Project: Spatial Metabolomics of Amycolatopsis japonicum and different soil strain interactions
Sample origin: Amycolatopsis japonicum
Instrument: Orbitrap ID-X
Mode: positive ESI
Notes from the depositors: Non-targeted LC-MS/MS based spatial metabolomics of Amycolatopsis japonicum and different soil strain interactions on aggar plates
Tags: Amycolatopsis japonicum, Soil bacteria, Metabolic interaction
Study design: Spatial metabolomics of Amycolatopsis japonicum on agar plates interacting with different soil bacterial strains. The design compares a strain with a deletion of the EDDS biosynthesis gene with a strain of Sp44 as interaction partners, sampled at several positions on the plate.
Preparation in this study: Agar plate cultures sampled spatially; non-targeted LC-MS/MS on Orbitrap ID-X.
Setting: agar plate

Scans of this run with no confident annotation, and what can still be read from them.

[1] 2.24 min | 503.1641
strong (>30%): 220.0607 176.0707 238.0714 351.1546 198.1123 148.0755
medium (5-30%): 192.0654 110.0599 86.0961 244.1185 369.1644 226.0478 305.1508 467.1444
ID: Tentative composition C17H32N2O13P+.
Ranked candidates for C17H31N2O13P [M+H]+: CC(C)CC(NC(=O)CCC(NCC(=O)C(O)C(O)C(O)COP(=O)(O)O)C(=O)O)C(=O)O (in silico) (0.08) | CCC(C)C(NC(=O)CCC(NCC(=O)C(O)C(O)C(O)COP(=O)(O)O)C(=O)O)C(=O)O (in silico) (0.04) | none of these (0.88)
Assigned peaks: 86.0961 C5H12N+ | 110.0599 C6H8NO+ | 148.0755 C9H10NO+ | 176.0707 C10H10NO2+ | 192.0654 C10H10NO3+ | 198.1123 C10H16NO3+ | 220.0607 C11H10NO4+ | 226.0478 C6H13NO6P+ | 238.0714 C11H12NO5+ | 244.1185 C11H18NO5+ | 305.1508 C14H26O5P+ (loss of C3H6N2O8)

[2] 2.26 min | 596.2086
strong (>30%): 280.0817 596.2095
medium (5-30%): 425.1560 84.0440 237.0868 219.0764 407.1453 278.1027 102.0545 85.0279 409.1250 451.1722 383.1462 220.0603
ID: By mass alone: 102.0545 C4H8NO2+, 85.0279 C4H5O2+, 84.0440 C4H6NO+.

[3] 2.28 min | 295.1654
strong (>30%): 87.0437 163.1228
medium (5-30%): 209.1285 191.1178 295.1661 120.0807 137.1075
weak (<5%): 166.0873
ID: Tentative composition C15H23N2O4+.
Assigned peaks: 87.0437 C4H7O2+ | 120.0807 C8H10N+ (loss of C7H13NO4) | 137.1075 C8H13N2+ (loss of C7H10O4) | 163.1228 C10H15N2+ (loss of C5H8O4) | 191.1178 C11H15N2O+ (loss of C4H8O3) | 209.1285 C11H17N2O2+ (loss of C4H6O2) | 295.1661 C15H23N2O4+ precursor

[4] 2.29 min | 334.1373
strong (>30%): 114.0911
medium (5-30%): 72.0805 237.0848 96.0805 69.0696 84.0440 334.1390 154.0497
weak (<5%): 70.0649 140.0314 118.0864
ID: Ion C14H21N3NaO5+, likely [M+Na]+ of C14H21N3O5; structure open. This scan alone may not settle the call.
Ranked candidates for C14H21N3O5 [M+Na]+: CC(=O)NCC(=O)N1CCCC1C(=O)N1CCCC1C(=O)O (in silico) (0.14) | CC(NC=O)C(=O)N1CCCC1C(=O)N1CCCC1C(=O)O (in silico) (0.04) | none of these (0.82)
Assigned peaks: 69.0696 C5H9+ | 72.0805 C4H10N+ | 84.0440 C4H6NO+ | 96.0805 C6H10N+ | 114.0911 C6H12NO+ | 154.0497 C7H8NO3+ (loss of C7H13N2NaO2) | 237.0848 C9H14N2NaO4+ (loss of C5H7NO) | 334.1390 C14H21N3NaO5+ precursor

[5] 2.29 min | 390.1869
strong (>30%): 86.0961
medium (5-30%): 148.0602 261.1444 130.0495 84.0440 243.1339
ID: Tentatively Leu-Glu-Glu, CC(C)CC(N)C(=O)NC(CCC(=O)O)C(=O)NC(CCC(=O)O)C(=O)O or a related isomer (C16H27N3O8, [M+H]+).
Ranked candidates for C16H27N3O8 [M+H]+: Leu-Glu-Glu, CC(C)CC(N)C(=O)NC(CCC(=O)O)C(=O)NC(CCC(=O)O)C(=O)O (0.33) | Ile-Glu-Glu, CCC(C)C(N)C(=O)NC(CCC(=O)O)C(=O)NC(CCC(=O)O)C(=O)O (0.06) | none of these (0.61)
Assigned peaks: 84.0440 C4H6NO+ | 86.0961 C5H12N+ | 130.0495 C5H8NO3+ | 148.0602 C5H10NO4+ | 243.1339 C11H19N2O4+ (loss of C5H9NO4) | 261.1444 C11H21N2O5+ (loss of C5H7NO3)

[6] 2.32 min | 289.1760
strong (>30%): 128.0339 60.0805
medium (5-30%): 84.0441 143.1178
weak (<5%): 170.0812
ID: Tentative composition C13H25N2O5+.
Assigned peaks: 60.0805 C3H10N+ | 84.0441 C4H6NO+ | 128.0339 C5H6NO3+ (loss of C8H19NO2) | 143.1178 C7H15N2O+ (loss of C6H10O4) | 170.0812 C8H12NO3+ (loss of C5H13NO2)

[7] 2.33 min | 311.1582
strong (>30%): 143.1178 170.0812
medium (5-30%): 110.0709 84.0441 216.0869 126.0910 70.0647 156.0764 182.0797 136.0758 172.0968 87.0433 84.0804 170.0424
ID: By mass alone: 172.0968 C8H14NO3+, 170.0812 C8H12NO3+, 143.1178 C7H15N2O+, 126.0910 C7H12NO+, 110.0709 C5H8N3+, 84.0804 C5H10N+, 84.0441 C4H6NO+, 70.0647 C4H8N+.

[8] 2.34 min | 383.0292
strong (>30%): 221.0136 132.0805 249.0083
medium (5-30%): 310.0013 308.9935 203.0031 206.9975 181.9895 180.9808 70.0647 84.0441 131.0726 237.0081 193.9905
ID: Precursor loses C6H8O6 to 206.9975. Formula candidates: C13H11N4O8S+ 0.58. If right, neutral C13H10N4O8S, [M+H]+. Assuming C13H11N4O8S+: main product ions: 310.0013 C12H8NO7S+, 237.0081 C8H5N4O3S+, 181.9895 C7H4NO3S+, 84.0441 C4H6NO+.

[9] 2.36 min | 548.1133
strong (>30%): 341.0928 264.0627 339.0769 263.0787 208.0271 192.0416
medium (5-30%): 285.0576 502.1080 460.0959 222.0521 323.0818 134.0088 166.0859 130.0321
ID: Precursor loses CH2O2 to 502.1080. Formula candidates: C30H23NNaO6S+ 0.11.

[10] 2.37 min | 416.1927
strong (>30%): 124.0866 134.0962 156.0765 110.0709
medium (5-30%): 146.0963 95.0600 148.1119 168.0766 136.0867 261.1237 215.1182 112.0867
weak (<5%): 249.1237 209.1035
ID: Ion C20H26N5O5+, likely [M+H]+ of C20H25N5O5; structure open.
Assigned peaks: 95.0600 C5H7N2+ | 110.0709 C5H8N3+ | 112.0867 C5H10N3+ | 124.0866 C6H10N3+ | 134.0962 C9H12N+ | 136.0867 C7H10N3+ | 146.0963 C10H12N+ | 148.1119 C10H14N+ | 156.0765 C6H10N3O2+ | 168.0766 C7H10N3O2+ | 209.1035 C9H13N4O2+ | 215.1182 C13H15N2O+ | 249.1237 C13H17N2O3+ (loss of C7H9N3O2) | 261.1237 C14H17N2O3+ (loss of C6H9N3O2)

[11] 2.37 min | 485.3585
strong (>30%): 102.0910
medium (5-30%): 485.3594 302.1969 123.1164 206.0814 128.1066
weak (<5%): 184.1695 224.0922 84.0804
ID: [M+H]+ of C26H48N2O6, probably CC1(C)CC(OC(=O)CCC(=O)OC2CC(C)(C)N(CCO)C(C)(C)C2)CC(C)(C)N1CCO.
Ranked candidates for C26H48N2O6 [M+H]+: CC1(C)CC(OC(=O)CCC(=O)OC2CC(C)(C)N(CCO)C(C)(C)C2)CC(C)(C)N1CCO (0.72) | CCON1C(C)(C)CC(OC(=O)CCC(=O)OC2CC(C)(C)N(OCC)C(C)(C)C2)CC1(C)C (0.04) | none of these (0.24)
Assigned peaks: 84.0804 C5H10N+ tetrahydropyridinium (piperidine type) | 102.0910 C5H12NO+ | 123.1164 C9H15+ | 128.1066 C7H14NO+ | 184.1695 C11H22NO+ (*C1CC(C)(C)N(CCO)C(C)(C)C1) | 206.0814 C11H12NO3+ | 224.0922 C11H14NO4+ | 485.3594 C26H49N2O6+ precursor

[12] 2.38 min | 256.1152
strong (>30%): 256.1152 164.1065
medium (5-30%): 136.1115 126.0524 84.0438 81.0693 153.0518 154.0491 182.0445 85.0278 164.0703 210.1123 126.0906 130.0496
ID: [M+Na]+ of C10H19NO5, probably Hopantenic acid, CC(C)(CO)C(O)C(=O)NCCCC(=O)O. Class: Carboxylic acids and derivatives. This ion alone may not settle the call.
Assigned peaks: 81.0693 C6H9+ (loss of C4H10NNaO5) | 84.0438 C4H6NO+ (loss of C6H13NaO4) | 85.0278 C4H5O2+ (loss of C6H14NNaO3) | 126.0524 C4H9NNaO2+ (loss of C6H10O3) | 126.0906 C7H12NO+ (loss of C3H7NaO4) | 130.0496 C5H8NO3+ (*C(=O)NCCCC(=O)O) | 136.1115 C9H14N+ (loss of CH5NaO5) | 153.0518 C6H10NaO3+ (loss of C4H9NO2) | 154.0491 C7H8NO3+ (loss of C3H11NaO2) | 164.0703 C9H10NO2+ (loss of CH9NaO3) | 164.1065 C10H14NO+ (loss of H5NaO4) | 256.1152 C10H19NNaO5+ precursor

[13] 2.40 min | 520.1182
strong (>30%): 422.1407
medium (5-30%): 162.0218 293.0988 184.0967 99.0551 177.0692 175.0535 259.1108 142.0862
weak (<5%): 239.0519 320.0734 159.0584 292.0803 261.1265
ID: Precursor loses H3PO4 to 422.1407. By mass alone: 142.0862 C7H12NO2+, 99.0551 C4H7N2O+.

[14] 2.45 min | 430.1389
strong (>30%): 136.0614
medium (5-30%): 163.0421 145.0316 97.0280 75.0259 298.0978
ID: Ion C16H24N5O7S+, likely [M+H]+ of C16H23N5O7S; structure open.
Ranked candidates for C16H23N5O7S [M+H]+: CSCC1OC(n2cnc3c(NC4OC(CO)C(O)C4O)ncnc32)C(O)C1O (in silico) (0.20) | none of these (0.80)
Assigned peaks: 75.0259 C3H7S+ | 97.0280 C5H5O2+ | 136.0614 C5H6N5+ | 145.0316 C6H9O2S+ | 163.0421 C6H11O3S+

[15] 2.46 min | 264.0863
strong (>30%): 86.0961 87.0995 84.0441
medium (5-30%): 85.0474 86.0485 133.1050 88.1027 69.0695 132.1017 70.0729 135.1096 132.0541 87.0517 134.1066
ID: Tentative composition C13H14NO5+. This scan alone may not settle the call. Some main peaks are unassigned, so the spectrum may be mixed.

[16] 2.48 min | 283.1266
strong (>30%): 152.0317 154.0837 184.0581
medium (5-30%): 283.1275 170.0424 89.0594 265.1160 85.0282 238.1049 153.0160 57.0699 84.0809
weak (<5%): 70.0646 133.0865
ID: Tentatively gamma-Glutamylleucine, CC(C)CC(NC(=O)CCC(N)C(=O)O)C(=O)O or a related isomer (C11H20N2O5, [M+Na]+).
Ranked candidates for C11H20N2O5 [M+Na]+: gamma-Glutamylleucine, CC(C)CC(NC(=O)CCC(N)C(=O)O)C(=O)O (0.14) | gamma-Glu-Ile, CCC(C)C(NC(=O)CCC(N)C(=O)O)C(=O)O (0.05) | none of these (0.81)
Assigned peaks: 57.0699 C4H9+ | 70.0646 C4H8N+ | 84.0809 C5H10N+ (loss of C6H10NNaO5) | 85.0282 C4H5O2+ (loss of C7H15N2NaO3) | 89.0594 C4H9O2+ (loss of C7H11N2NaO3) | 152.0317 C5H7NNaO3+ (loss of C6H13NO2) | 153.0160 C5H6NaO4+ (loss of C6H14N2O) | 154.0837 C6H13NNaO2+ (loss of C5H7NO3) | 170.0424 C5H9NNaO4+ (loss of C6H11NO) | 184.0581 C6H11NNaO4+ (loss of C5H9NO) | 238.1049 C10H17NNaO4+ (loss of CH3NO) | 265.1160 C11H18N2NaO4+ (loss of H2O) | 283.1275 C11H20N2NaO5+ precursor

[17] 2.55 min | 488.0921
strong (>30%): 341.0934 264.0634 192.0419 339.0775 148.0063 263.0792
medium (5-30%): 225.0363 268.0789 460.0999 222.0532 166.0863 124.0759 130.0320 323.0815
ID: By mass alone: 166.0863 C9H12NO2+, 124.0759 C7H10NO+.

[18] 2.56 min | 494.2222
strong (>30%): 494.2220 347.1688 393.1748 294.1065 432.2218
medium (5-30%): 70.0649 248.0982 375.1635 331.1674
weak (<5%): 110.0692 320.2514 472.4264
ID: Tentative composition C20H33N5NaO8+. This ion alone may not settle the call.
Assigned peaks: 70.0649 C4H8N+ | 110.0692 C3H9N3Na+ | 248.0982 C7H14N5O5+ | 375.1635 C16H24N4NaO5+ (loss of C4H9NO3) | 393.1748 C16H26N4NaO6+ (loss of C4H7NO2) | 432.2218 C19H31N5NaO5+ (loss of CH2O3) | 494.2220 C20H33N5NaO8+ precursor

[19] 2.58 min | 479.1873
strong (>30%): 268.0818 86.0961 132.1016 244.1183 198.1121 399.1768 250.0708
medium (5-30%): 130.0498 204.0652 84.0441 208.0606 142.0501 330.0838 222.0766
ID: Formula candidates: C19H31N2O12+ 0.83. Assuming C19H31N2O12+: fragments: 399.1768 C18H27N2O8+, 268.0818 C12H14NO6+, 250.0708 C12H12NO5+, 244.1183 C11H18NO5+, 222.0766 C11H12NO4+, 208.0606 C10H10NO4+, 204.0652 C11H10NO3+, 198.1121 C10H16NO3+, 142.0501 C6H8NO3+, 132.1016 C6H14NO2+, 130.0498 C5H8NO3+, 86.0961 C5H12N+, 84.0441 C4H6NO+.

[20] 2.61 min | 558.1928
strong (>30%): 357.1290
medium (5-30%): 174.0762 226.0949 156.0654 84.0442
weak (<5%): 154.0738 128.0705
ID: By mass alone: 174.0762 C7H12NO4+, 156.0654 C7H10NO3+, 84.0442 C4H6NO+. Formula candidates: C23H32N3O13+ 0.22.

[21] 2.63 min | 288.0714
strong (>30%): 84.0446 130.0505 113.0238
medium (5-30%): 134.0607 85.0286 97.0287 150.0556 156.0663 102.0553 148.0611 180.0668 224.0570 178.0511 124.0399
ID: Ion C11H14NO8+, likely [M+H]+ of C11H13NO8; structure open.
Assigned peaks: 84.0446 C4H6NO+ | 85.0286 C4H5O2+ | 97.0287 C5H5O2+ (loss of C6H9NO6) | 102.0553 C4H8NO2+ (loss of C7H6O6) | 113.0238 C5H5O3+ (loss of C6H9NO5) | 124.0399 C6H6NO2+ (loss of C5H8O6) | 130.0505 C5H8NO3+ (loss of C6H6O5) | 134.0607 C8H8NO+ (loss of C3H6O7) | 148.0611 C5H10NO4+ (loss of C6H4O4) | 150.0556 C8H8NO2+ (loss of C3H6O6)

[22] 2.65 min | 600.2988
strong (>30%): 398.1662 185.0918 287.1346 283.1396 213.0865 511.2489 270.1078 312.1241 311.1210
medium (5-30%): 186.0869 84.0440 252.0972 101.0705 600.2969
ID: By mass alone: 101.0705 C4H9N2O+, 84.0440 C4H6NO+.

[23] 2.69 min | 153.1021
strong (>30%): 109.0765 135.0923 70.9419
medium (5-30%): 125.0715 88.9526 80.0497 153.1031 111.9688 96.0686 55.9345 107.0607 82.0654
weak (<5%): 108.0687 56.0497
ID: Ion C8H13N2O+, likely [M+H]+ of C8H12N2O; structure open.
Assigned peaks: 80.0497 C5H6N+ (loss of C3H7NO) | 82.0654 C5H8N+ (loss of C3H5NO) | 107.0607 C6H7N2+ (loss of C2H6O) | 109.0765 C6H9N2+ (loss of C2H4O) | 125.0715 C6H9N2O+ (loss of C2H4) | 135.0923 C8H11N2+ (loss of H2O) | 153.1031 C8H13N2O+ precursor

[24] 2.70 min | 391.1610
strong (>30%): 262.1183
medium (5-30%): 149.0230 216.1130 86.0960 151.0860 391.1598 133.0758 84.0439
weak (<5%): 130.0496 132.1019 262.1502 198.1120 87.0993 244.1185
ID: Tentatively NC(Cc1c[nH]c2ccccc12)C(=O)NCC(=O)NC(CCC(=O)O)C(=O)O or a related isomer (C18H22N4O6, [M+H]+). This scan alone may not settle the call.
Ranked candidates for C18H22N4O6 [M+H]+: NC(Cc1c[nH]c2ccccc12)C(=O)NCC(=O)NC(CCC(=O)O)C(=O)O (0.54) | none of these (0.46)
Assigned peaks: 84.0439 C4H6NO+ | 86.0960 C5H12N+ | 130.0496 C5H8NO3+ | 133.0758 C8H9N2+ | 149.0230 C8H5O3+ | 151.0860 C8H11N2O+ | 216.1130 C12H14N3O+ (loss of C6H9NO5) | 262.1183 C13H16N3O3+ (loss of C5H7NO3) | 391.1598 C18H23N4O6+ precursor

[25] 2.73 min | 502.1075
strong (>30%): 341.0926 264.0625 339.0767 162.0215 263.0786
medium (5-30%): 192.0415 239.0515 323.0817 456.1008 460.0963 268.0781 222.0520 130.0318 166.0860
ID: Precursor loses CH2O2 to 456.1008. By mass alone: 166.0860 C9H12NO2+. Formula candidates: C26H20N3O6S+ 0.13.

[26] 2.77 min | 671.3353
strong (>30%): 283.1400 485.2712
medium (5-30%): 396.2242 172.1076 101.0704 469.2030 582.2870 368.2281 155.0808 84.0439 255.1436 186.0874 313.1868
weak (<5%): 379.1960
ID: By mass alone: 172.1076 C7H14N3O2+, 155.0808 C7H11N2O2+, 101.0704 C4H9N2O+, 84.0439 C4H6NO+.

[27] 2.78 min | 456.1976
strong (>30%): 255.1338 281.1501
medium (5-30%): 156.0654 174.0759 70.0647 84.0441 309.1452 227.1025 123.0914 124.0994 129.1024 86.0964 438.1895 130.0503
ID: Tentative composition C20H30N3O9+. This ion alone may not settle the call.
Assigned peaks: 70.0647 C4H8N+ | 84.0441 C4H6NO+ | 86.0964 C5H12N+ | 123.0914 C7H11N2+ | 129.1024 C6H13N2O+ | 130.0503 C5H8NO3+ | 156.0654 C7H10NO3+ | 174.0759 C7H12NO4+ | 227.1025 C10H15N2O4+ | 255.1338 C12H19N2O4+ | 281.1501 C14H21N2O4+ (loss of C6H9NO5)

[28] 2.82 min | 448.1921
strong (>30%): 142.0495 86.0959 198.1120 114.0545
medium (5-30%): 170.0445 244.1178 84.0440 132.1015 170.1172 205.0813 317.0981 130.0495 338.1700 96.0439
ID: Tentative composition C18H30N3O10+.
Assigned peaks: 84.0440 C4H6NO+ | 86.0959 C5H12N+ | 96.0439 C5H6NO+ | 114.0545 C5H8NO2+ | 130.0495 C5H8NO3+ | 132.1015 C6H14NO2+ | 142.0495 C6H8NO3+ | 170.0445 C7H8NO4+ | 170.1172 C9H16NO2+ | 198.1120 C10H16NO3+ | 205.0813 C7H13N2O5+ | 244.1178 C11H18NO5+ | 317.0981 C12H17N2O8+ (loss of C6H13NO2) | 338.1700 C16H24N3O5+ (loss of C2H6O5)

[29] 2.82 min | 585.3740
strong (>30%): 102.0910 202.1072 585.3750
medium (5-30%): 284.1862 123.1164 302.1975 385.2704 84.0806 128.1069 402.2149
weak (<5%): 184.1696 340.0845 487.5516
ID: Tentative composition C30H53N2O9+.
Ranked candidates for C30H52N2O9 [M+H]+: CC1(C)CC(OC(=O)CCC(=O)OC2CC(C)(C)N(CCOC(=O)CCC(=O)O)C(C)(C)C2)CC(C)(C)N1CCO (in silico) (0.10) | none of these (0.90)
Assigned peaks: 84.0806 C5H10N+ | 102.0910 C5H12NO+ | 123.1164 C9H15+ | 128.1069 C7H14NO+ | 184.1696 C11H22NO+ | 202.1072 C9H16NO4+ | 385.2704 C20H37N2O5+ | 585.3750 C30H53N2O9+ precursor
